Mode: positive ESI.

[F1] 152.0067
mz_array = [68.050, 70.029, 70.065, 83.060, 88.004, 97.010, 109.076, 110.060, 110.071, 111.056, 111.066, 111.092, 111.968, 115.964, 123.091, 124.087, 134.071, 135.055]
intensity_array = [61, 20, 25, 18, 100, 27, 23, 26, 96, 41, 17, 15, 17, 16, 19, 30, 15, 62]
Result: Not annotated. Elutes at 9.5 min.

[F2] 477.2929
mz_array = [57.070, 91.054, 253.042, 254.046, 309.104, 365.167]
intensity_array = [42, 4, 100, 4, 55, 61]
assignment = ["C4H9+", "C7H7+", "", "", "C16H19FO3P+", "C20H27FO3P+"]
Result: Tentative composition C28H43FO3P+. Confidence 0.62. Elutes at 9.4 min.
Chance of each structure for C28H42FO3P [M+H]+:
  CC(C)(C)c1ccc(OP(=O)(F)Oc2ccc(C(C)(C)C)cc2C(C)(C)C)c(C(C)(C)C)c1, p=0.49
  not listed, p=0.51

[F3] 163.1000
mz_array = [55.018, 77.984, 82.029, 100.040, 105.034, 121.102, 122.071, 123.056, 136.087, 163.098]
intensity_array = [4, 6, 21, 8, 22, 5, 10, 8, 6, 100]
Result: Unknown. Elutes at 9.5 min.

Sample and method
Mass spectrometer: Q Exactive
Method: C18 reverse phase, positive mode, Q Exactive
Run type: blank
Study: CMI - SEED - Cecum Metabolomics
Accession: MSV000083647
